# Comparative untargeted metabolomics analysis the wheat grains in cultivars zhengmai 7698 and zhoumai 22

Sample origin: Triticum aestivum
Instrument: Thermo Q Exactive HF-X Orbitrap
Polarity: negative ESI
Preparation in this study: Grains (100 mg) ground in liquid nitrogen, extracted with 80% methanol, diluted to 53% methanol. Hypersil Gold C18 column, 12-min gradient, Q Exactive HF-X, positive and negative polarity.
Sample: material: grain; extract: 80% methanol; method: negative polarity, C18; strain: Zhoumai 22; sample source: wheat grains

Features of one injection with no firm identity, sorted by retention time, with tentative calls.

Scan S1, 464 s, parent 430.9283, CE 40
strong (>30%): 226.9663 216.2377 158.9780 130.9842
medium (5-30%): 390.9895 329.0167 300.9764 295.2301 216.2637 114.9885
Likely inorganic or metal-containing ion. A better scan would help confirm this. Estimated probability 0.78. The spectrum may be mixed.

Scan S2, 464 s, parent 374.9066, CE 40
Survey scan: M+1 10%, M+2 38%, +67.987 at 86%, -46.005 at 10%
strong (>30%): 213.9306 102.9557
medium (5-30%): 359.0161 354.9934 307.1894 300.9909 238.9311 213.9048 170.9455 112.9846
Likely inorganic or metal-containing ion. Estimated probability 0.65.

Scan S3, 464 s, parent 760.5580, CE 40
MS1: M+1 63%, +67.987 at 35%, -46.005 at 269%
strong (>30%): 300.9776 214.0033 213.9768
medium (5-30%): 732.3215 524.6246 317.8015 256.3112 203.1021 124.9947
Best ion formula, uncertain: C41H78NO11-. This ion alone may not settle the call.

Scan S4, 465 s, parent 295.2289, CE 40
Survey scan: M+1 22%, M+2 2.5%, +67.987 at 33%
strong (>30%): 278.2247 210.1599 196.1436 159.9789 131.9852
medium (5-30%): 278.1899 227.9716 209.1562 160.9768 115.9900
Best ion formula, uncertain: C18H31O3-. A better scan would help confirm this. Some main peaks are unassigned, so the spectrum may be mixed.

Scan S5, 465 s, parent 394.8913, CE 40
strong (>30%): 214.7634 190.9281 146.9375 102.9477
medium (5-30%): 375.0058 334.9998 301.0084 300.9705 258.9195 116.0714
Likely inorganic or metal-containing ion. Estimated probability 0.65. The spectrum may be mixed.

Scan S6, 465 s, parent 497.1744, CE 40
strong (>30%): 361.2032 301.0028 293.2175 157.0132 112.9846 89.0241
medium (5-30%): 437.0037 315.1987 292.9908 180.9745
No annotation. The spectrum may be mixed.

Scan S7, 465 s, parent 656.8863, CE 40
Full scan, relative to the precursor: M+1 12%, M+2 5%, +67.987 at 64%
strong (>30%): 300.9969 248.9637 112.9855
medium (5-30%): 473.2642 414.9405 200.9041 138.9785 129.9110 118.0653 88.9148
Likely inorganic or metal-containing ion. Estimated probability 0.65.

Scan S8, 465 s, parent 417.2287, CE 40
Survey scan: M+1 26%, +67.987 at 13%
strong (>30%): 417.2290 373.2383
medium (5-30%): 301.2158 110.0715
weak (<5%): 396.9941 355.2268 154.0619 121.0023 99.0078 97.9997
No confident match or formula.

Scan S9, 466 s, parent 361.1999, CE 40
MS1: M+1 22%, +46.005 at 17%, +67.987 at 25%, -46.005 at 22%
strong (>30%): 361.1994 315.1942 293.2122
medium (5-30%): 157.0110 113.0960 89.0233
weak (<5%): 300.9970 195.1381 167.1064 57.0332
Best ion formula, uncertain: C21H29O5-.

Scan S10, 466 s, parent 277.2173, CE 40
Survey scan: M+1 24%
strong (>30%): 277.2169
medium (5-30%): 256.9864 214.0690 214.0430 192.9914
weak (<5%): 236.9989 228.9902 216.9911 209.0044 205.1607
Composition C18H29O2-; not identified further. A better scan would help confirm this.

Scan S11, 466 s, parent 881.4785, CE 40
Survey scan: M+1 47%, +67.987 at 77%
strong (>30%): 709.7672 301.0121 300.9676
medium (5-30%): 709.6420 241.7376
Best ion formula, uncertain: C44H73F3O12P-. This ion alone may not settle the call.

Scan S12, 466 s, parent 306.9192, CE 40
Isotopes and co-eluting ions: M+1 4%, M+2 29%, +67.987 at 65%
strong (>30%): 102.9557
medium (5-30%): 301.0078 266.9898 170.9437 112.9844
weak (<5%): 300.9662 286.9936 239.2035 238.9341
Likely inorganic or metal-containing ion. Estimated probability 0.80.

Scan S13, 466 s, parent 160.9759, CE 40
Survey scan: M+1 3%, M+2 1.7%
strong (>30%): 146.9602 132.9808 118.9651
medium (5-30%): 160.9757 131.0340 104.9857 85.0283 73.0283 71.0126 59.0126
Neutral losses: CO to 132.9808, C2H2O to 118.9651.

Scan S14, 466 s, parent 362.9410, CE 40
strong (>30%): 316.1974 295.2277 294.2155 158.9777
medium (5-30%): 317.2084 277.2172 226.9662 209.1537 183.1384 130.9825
Likely inorganic or metal-containing ion. A better scan would help confirm this. Estimated probability 0.78. The spectrum may be mixed.

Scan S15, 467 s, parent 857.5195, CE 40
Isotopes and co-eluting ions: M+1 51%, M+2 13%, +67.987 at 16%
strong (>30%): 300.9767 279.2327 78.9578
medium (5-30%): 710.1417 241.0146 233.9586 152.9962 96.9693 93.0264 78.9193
Best ion formula, uncertain: C45H78O13P-. A better scan would help confirm this.

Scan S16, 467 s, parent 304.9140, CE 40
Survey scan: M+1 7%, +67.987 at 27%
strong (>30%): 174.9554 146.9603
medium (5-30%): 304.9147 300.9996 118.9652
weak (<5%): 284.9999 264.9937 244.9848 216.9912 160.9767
Likely inorganic or metal-containing ion. Estimated probability 0.80.

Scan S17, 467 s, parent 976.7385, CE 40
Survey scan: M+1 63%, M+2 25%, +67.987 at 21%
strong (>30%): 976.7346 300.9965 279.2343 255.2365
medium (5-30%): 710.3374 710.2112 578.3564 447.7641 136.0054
Best ion formula, uncertain: C57H103NO9P-. A better scan would help confirm this.

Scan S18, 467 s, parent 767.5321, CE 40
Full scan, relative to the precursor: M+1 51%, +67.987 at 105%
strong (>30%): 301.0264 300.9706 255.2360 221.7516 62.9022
Best ion formula, uncertain: C43H75O11-. Some main peaks are unassigned, so the spectrum may be mixed.

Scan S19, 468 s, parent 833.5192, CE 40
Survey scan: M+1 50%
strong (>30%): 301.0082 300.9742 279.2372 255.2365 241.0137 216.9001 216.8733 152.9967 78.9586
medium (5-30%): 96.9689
Composition C43H78O13P-; not identified further. A better scan would help confirm this. Some main peaks are unassigned, so the spectrum may be mixed.

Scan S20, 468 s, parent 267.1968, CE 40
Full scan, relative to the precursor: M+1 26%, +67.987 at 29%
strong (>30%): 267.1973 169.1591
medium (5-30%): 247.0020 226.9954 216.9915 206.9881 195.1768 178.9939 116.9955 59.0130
Not annotated.

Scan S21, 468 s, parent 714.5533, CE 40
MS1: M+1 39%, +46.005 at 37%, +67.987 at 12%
strong (>30%): 534.4932 300.9938 119.0341 [C4H7O4-] 89.0240 [C3H5O3-] 71.0130 [C3H3O2-] 59.0131 [C2H3O2-]
medium (5-30%): 684.8927 587.4119 [C32H59O9- loss of C8H17N] 225.2259 101.0234 [C4H5O3-]
C40H76NO9-; most likely C40H77NO9 as [M-H]-. No structure assigned. Estimated probability 0.88.

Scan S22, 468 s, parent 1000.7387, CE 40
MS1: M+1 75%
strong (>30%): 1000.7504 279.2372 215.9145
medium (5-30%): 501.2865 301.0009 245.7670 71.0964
Best ion formula, uncertain: C59H103NO9P-. A better scan would help confirm this. Some main peaks are unassigned, so the spectrum may be mixed.

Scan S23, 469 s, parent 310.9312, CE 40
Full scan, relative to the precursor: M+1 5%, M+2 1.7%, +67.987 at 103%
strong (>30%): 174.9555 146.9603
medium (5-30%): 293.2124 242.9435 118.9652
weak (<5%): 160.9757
Likely inorganic or metal-containing ion. Estimated probability 0.80.

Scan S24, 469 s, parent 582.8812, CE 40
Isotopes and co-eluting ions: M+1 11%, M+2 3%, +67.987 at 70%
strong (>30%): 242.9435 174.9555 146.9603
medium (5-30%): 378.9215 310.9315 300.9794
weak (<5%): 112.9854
Likely inorganic or metal-containing ion. Estimated probability 0.80.

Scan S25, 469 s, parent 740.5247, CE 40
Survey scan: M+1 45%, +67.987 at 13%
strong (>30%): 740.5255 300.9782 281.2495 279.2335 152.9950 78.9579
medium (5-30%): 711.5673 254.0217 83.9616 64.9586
Composition C41H75NO8P-; not identified further.

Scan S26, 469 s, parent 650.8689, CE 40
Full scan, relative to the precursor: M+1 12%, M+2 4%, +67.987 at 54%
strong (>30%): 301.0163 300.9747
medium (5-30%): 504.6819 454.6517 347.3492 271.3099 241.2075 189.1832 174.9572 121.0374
Likely inorganic or metal-containing ion. A better scan would help confirm this. Estimated probability 0.78.

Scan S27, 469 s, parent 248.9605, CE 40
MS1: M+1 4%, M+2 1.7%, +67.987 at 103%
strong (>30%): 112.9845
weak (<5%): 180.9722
Likely inorganic or metal-containing ion. Estimated probability 0.65.

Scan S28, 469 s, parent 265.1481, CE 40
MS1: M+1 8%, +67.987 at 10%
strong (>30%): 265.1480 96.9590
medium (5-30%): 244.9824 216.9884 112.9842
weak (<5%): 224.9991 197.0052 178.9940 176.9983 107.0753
Ranked ion formulas (unconfirmed): C12H25O4S- 0.26.

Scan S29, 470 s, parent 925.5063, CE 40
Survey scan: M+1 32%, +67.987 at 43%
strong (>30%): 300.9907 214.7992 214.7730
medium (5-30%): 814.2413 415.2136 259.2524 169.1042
Best ion formula, uncertain: C46H79NaO15P-. This ion alone may not settle the call. Some main peaks are unassigned, so the spectrum may be mixed.

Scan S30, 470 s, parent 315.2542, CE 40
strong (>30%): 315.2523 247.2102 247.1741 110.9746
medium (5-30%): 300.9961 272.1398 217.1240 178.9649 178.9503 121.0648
Best ion formula, uncertain: C18H35O4-. The spectrum may be mixed.

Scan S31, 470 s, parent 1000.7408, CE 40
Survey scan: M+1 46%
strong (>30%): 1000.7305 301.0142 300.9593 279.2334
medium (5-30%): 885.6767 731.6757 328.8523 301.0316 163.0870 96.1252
Best ion formula, uncertain: C59H103NO9P-. A better scan would help confirm this.

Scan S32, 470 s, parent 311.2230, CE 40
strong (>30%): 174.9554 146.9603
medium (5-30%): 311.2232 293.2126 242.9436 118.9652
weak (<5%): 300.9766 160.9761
Best ion formula, uncertain: C18H31O4-. This ion alone may not settle the call. Some main peaks are unassigned, so the spectrum may be mixed. The spectrum may be mixed.

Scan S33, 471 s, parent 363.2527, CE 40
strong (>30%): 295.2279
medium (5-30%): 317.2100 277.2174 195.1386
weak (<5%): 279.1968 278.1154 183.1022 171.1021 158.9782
Best ion formula, uncertain: C20H36NaO4-. This ion alone may not settle the call. The spectrum may be mixed.

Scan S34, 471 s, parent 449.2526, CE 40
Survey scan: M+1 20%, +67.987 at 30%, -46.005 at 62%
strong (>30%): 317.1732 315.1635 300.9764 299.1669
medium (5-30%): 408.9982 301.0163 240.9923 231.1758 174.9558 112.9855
Best ion formula, uncertain: C23H38NaO7-. This ion alone may not settle the call. Some main peaks are unassigned, so the spectrum may be mixed.
